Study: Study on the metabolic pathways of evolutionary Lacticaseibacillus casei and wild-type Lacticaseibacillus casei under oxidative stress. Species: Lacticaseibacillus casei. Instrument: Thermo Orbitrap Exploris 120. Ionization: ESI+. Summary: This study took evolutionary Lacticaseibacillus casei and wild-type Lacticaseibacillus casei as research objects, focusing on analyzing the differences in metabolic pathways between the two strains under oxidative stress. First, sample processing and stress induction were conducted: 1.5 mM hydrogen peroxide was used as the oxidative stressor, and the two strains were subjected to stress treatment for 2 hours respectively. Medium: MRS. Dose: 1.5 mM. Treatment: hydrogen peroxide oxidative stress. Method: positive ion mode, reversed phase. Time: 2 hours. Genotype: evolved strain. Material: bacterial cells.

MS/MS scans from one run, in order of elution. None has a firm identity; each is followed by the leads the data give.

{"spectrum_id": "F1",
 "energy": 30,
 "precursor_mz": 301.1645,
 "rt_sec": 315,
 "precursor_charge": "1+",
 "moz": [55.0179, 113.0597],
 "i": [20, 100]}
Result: Ion formula probably C15H25O6+.
Possible structures for C15H24O6 [M+H]+ (probability): 2-[2-(2-prop-2-enoyloxypropoxy)propoxy]propyl prop-2-enoate, C=CC(=O)OCC(C)OCC(C)OCC(C)OC(=O)C=C, p=0.22; C=CC(=O)OC(C)COCC(C)OCC(C)OC(=O)C=C, p=0.05; none of these, p=0.73
Peaks: 113.0597 C6H9O2+ (C9H16O4 lost); 55.0179 C3H3O+

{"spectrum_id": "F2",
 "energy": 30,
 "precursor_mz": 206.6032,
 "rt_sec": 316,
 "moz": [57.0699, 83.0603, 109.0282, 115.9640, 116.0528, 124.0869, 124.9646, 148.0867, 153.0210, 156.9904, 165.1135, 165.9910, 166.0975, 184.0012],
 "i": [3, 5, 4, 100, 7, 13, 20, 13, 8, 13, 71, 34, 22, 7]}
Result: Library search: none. Formula: undetermined. The spectrum may be mixed.

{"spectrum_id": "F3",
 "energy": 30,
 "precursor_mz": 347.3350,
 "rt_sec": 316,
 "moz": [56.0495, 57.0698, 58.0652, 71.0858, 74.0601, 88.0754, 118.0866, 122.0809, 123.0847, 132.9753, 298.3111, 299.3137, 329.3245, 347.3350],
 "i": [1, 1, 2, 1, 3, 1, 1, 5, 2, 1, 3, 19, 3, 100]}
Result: Ion formula C20H44NO3+; adduct and structure open. What was isolated is the M+1 isotope of that ion.

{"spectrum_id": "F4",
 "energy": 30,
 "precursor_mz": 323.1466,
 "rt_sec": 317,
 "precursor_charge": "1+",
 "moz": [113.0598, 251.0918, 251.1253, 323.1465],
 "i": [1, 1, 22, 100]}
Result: Ion formula probably C15H24NaO6+.
Peaks: 323.1465 precursor; 251.1253 C12H20NaO4+ (C3H4O2 lost)

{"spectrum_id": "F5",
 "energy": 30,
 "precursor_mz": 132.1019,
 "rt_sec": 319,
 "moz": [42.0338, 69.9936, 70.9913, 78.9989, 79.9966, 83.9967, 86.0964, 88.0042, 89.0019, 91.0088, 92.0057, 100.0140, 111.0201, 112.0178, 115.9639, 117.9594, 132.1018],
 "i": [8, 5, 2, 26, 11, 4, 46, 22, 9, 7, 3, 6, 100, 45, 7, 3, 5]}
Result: Ion formula C6H14NO2+; adduct and structure open. Some main peaks are unassigned, so the spectrum may be mixed. The spectrum may be mixed.

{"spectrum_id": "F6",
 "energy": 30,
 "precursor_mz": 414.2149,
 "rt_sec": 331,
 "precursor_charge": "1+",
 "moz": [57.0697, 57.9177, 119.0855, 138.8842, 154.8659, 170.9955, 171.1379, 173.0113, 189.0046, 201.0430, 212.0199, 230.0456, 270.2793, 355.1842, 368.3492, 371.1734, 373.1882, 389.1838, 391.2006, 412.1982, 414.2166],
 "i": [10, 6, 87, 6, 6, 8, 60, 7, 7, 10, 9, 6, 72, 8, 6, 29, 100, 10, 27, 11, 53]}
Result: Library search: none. Formula: undetermined. Fragments with one fitting formula: 171.1379 C10H19O2+, 119.0855 C9H11+, 57.0697 C4H9+.

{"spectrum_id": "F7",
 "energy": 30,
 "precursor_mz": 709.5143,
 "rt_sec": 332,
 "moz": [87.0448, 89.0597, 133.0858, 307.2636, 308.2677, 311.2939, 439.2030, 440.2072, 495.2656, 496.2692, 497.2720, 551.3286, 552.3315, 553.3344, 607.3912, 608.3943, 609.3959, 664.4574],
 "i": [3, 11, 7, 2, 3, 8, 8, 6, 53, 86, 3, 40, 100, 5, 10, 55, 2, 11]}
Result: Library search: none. Formula: undetermined. Neutral losses: C2H7N to 664.4574. Fragments with one fitting formula: 133.0858 C6H13O3+, 89.0597 C4H9O2+.

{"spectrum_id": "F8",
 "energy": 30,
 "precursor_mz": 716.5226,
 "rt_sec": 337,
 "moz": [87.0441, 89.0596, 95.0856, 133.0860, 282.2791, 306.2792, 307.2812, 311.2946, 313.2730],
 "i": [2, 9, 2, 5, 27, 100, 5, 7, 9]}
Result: [M+H]+ of C39H74NO8P; a weak lead is LNAPE 16:0/N-18:2, CCCCCC=CCC=CCCCCCCCC(=O)NCCOP(=O)(O)OCC(O)COC(=O)CCCCCCCCCCCCCCC or something close to it. Class: Glycerophospholipids.
Possible structures for C39H74NO8P [M+H]+ (probability): LNAPE 16:0/N-18:2, CCCCCC=CCC=CCCCCCCCC(=O)NCCOP(=O)(O)OCC(O)COC(=O)CCCCCCCCCCCCCCC, p=0.59; CCCCCC=CCC=CCCCCCCCC(=O)NCCOP(=O)(O)OCC(COCCCCCCCCCCCCCC)OC(C)=O, p=0.06; CCCCCC=CCC=CCCCCCCCC(=O)NCCOP(=O)(O)OCC(COCCCCCCCCCCC(C)C)OC(=O)CC, p=0.04; CCCCCCC=CCCCCCCCC(=O)NCCOP(=O)(O)OCC(O)COC(=O)CCCCCCCC=CCCCCCCCC, p=0.03; none of these, p=0.28
Peaks: 313.2730 C19H37O3+; 311.2946 C20H39O2+; 306.2792 C20H36NO+; 282.2791 C18H36NO+

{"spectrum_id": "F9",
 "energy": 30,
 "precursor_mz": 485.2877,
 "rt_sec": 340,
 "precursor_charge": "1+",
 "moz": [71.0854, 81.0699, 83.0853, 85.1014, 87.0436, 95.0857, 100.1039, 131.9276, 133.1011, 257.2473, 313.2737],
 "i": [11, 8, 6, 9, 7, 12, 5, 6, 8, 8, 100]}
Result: Tentatively the lipid LPG 16:0 (C22H45O9P, [M+H]+).
Peaks: 313.2737 C19H37O3+ (C3H9O6P lost); 257.2473 C16H33O2+; 133.1011 C10H13+; 95.0857 C7H11+; 87.0436 C4H7O2+; 85.1014 C6H13+; 83.0853 C6H11+; 81.0699 C6H9+; 71.0854 C5H11+

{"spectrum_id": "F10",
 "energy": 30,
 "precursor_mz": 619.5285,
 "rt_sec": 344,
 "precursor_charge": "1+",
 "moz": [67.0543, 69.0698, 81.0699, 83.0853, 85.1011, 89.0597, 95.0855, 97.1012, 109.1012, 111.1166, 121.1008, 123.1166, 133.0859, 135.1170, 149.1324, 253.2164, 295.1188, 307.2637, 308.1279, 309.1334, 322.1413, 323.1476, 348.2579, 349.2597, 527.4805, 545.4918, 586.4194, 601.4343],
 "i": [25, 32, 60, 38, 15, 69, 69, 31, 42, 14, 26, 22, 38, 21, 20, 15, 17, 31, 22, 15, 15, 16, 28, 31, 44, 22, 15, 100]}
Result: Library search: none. Formula: undetermined. Fragments with one fitting formula: 149.1324 C11H17+, 135.1170 C10H15+, 133.0859 C6H13O3+, 123.1166 C9H15+, 121.1008 C9H13+, 111.1166 C8H15+, 109.1012 C8H13+, 97.1012 C7H13+, 95.0855 C7H11+, 89.0597 C4H9O2+, 85.1011 C6H13+, 83.0853 C6H11+, 81.0699 C6H9+, 69.0698 C5H9+, 67.0543 C5H7+.

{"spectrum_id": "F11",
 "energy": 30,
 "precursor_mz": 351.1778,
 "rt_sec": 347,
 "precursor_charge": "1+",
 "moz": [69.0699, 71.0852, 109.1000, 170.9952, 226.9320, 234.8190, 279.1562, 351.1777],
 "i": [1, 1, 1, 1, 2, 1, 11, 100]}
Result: Ion formula probably C17H28NaO6+.
Possible structures for C17H28O6 [M+Na]+ (probability): C=CC(=O)OCCCOCC(C)(C)COCCCOC(=O)C=C, p=0.12; none of these, p=0.88
Peaks: 351.1777 precursor; 279.1562 C14H24NaO4+ (C3H4O2 lost); 71.0852 C5H11+; 69.0699 C5H9+

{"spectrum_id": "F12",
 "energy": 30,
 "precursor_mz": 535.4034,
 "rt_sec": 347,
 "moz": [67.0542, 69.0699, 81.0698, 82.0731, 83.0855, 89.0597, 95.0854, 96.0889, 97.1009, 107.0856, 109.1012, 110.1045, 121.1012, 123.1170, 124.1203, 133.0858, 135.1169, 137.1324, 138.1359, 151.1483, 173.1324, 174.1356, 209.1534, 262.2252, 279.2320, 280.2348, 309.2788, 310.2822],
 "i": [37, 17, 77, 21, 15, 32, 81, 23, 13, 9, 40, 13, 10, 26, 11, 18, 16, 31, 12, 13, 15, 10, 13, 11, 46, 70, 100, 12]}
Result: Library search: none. Formula: undetermined. Fragments with one fitting formula: 173.1324 C13H17+, 151.1483 C11H19+, 137.1324 C10H17+, 135.1169 C10H15+, 133.0858 C6H13O3+, 123.1170 C9H15+, 121.1012 C9H13+, 109.1012 C8H13+, 107.0856 C8H11+, 97.1009 C7H13+, 95.0854 C7H11+, 89.0597 C4H9O2+, 83.0855 C6H11+, 81.0698 C6H9+, 69.0699 C5H9+, 67.0542 C5H7+. The spectrum may be mixed.

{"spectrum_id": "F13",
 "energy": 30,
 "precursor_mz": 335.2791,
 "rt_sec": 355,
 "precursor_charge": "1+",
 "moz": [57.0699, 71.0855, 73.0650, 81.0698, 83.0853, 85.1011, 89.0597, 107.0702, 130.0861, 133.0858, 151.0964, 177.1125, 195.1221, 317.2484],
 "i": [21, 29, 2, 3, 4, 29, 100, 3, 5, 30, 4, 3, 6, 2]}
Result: [M+H]+ of C18H38O5; a weak lead is 2-[2-[2-(2-decoxyethoxy)ethoxy]ethoxy]ethanol, CCCCCCCCCCOCCOCCOCCOCCO or something close to it.
Possible structures for C18H38O5 [M+H]+ (probability): 2-[2-[2-(2-decoxyethoxy)ethoxy]ethoxy]ethanol, CCCCCCCCCCOCCOCCOCCOCCO, p=0.70; none of these, p=0.30
Peaks: 195.1221 C8H19O5+ (C10H20 lost); 85.1011 C6H13+; 83.0853 C6H11+; 71.0855 C5H11+; 57.0699 C4H9+

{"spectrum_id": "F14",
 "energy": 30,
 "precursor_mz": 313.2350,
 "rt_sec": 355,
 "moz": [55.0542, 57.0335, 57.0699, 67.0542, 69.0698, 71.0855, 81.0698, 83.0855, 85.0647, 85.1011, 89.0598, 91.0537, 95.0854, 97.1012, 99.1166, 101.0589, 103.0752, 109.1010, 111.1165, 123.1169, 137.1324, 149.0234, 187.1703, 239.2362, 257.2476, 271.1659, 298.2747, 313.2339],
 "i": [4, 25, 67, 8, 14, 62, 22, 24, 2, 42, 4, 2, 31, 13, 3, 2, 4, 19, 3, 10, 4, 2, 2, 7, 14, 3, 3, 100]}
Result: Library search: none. Tentative formulas, best first: C16H34NaO4+, score 0.35. Fragments with one fitting formula: 109.1010 C8H13+, 103.0752 C5H11O2+, 99.1166 C7H15+, 97.1012 C7H13+, 95.0854 C7H11+, 89.0598 C4H9O2+, 85.1011 C6H13+, 83.0855 C6H11+, 81.0698 C6H9+, 71.0855 C5H11+, 69.0698 C5H9+, 67.0542 C5H7+, 57.0699 C4H9+, 57.0335 C3H5O+, 55.0542 C4H7+. The spectrum may be mixed.

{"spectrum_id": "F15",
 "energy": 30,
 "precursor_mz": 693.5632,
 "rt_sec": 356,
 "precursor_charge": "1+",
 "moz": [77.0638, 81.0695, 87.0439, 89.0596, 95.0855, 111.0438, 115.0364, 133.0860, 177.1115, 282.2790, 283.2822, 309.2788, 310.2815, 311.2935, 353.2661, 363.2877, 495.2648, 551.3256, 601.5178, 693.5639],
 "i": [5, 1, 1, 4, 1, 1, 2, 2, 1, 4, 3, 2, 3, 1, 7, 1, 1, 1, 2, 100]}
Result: Ion formula probably C40H78NaO7+.
Peaks: 693.5639 precursor; 363.2877 C21H40NaO3+; 353.2661 C19H38NaO4+; 311.2935 C20H39O2+; 309.2788 C20H37O2+; 115.0364 C3H8NaO3+; 111.0438 C6H7O2+; 95.0855 C7H11+; 87.0439 C4H7O2+; 81.0695 C6H9+

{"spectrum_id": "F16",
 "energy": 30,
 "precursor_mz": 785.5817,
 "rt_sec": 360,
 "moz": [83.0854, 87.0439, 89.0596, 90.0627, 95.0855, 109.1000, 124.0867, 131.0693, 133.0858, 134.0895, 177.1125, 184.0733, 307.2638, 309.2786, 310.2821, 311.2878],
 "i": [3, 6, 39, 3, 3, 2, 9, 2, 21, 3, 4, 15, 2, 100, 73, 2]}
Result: Likely formula C40H78O13 ([M+NH4]+, ion C40H82NO13+). What was isolated is the M+1 isotope of that ion.

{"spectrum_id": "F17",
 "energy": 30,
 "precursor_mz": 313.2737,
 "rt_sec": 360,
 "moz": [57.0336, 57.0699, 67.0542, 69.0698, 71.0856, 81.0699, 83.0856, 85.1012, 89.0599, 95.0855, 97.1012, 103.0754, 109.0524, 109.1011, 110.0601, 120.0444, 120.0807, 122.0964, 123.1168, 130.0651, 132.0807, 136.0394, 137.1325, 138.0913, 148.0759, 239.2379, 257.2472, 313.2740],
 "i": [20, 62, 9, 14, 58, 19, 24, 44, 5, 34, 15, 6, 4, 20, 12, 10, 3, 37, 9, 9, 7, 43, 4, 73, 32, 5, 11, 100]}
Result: Ion formula C19H37O3+; adduct and structure open. Class: Glycerolipids.
Peaks: 313.2740 precursor; 257.2472 C16H33O2+ (C3H4O lost); 239.2379 C16H31O+ (C3H6O2 lost); 137.1325 C10H17+ (C9H20O3 lost); 123.1168 C9H15+ (C10H22O3 lost); 109.1011 C8H13+; 103.0754 C5H11O2+; 97.1012 C7H13+; 95.0855 C7H11+; 85.1012 C6H13+; 83.0856 C6H11+; 81.0699 C6H9+; 71.0856 C5H11+; 69.0698 C5H9+; 67.0542 C5H7+; 57.0699 C4H9+; 57.0336 C3H5O+

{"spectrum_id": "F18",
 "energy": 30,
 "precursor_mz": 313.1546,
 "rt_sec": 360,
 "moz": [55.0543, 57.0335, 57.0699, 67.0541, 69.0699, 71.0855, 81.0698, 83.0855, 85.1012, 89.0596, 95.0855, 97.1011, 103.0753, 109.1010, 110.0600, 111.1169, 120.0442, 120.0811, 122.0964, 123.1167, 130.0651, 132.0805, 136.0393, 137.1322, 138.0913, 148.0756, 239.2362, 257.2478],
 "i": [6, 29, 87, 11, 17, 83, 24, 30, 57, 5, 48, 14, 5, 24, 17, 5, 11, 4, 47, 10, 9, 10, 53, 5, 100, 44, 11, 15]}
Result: Tentatively Hostavin VSU P, CCOc1ccccc1NC(=O)C(=O)Nc1ccccc1CC (C18H20N2O3, [M+H]+). The spectrum may be mixed.
Possible structures for C18H20N2O3 [M+H]+ (probability): Hostavin VSU P, CCOc1ccccc1NC(=O)C(=O)Nc1ccccc1CC, p=0.54; none of these, p=0.46
Peaks: 148.0756 C9H10NO+ (C9H11NO2 lost); 138.0913 C8H12NO+ (C10H9NO2 lost); 137.1322 C10H17+ (C8H4N2O3 lost); 136.0393 C7H6NO2+ (C11H15NO lost); 132.0805 C9H10N+ (C9H11NO3 lost); 130.0651 C9H8N+ (C9H13NO3 lost); 123.1167 C9H15+ (C9H6N2O3 lost); 122.0964 C8H12N+ (C10H9NO3 lost); 120.0811 C8H10N+ (C10H11NO3 lost); 120.0442 C7H6NO+ (C11H15NO2 lost); 111.1169 C8H15+; 110.0600 C6H8NO+; 109.1010 C8H13+; 103.0753 C5H11O2+; 97.1011 C7H13+; 95.0855 C7H11+; 85.1012 C6H13+; 83.0855 C6H11+; 81.0698 C6H9+; 71.0855 C5H11+; 69.0699 C5H9+; 67.0541 C5H7+; 57.0699 C4H9+; 57.0335 C3H5O+; 55.0543 C4H7+

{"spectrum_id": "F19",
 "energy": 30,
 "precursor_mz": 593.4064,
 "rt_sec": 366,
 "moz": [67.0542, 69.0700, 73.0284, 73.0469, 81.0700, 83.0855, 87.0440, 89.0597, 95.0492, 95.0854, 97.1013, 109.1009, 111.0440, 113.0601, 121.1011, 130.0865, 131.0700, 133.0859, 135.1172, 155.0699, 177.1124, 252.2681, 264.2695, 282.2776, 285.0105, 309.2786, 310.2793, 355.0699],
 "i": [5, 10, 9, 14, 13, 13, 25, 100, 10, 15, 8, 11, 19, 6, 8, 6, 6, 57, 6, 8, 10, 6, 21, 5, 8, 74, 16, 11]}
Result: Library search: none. Tentative formulas, best first: C34H57O8+, score 0.19. Fragments with one fitting formula: 155.0699 C8H11O3+, 135.1172 C10H15+, 133.0859 C6H13O3+, 131.0700 C6H11O3+, 130.0865 C6H12NO2+, 121.1011 C9H13+, 113.0601 C6H9O2+, 111.0440 C6H7O2+, 109.1009 C8H13+, 97.1013 C7H13+, 95.0854 C7H11+, 95.0492 C6H7O+, 89.0597 C4H9O2+, 87.0440 C4H7O2+, 83.0855 C6H11+, 81.0700 C6H9+, 73.0284 C3H5O2+, 69.0700 C5H9+, 67.0542 C5H7+. The spectrum may be mixed.
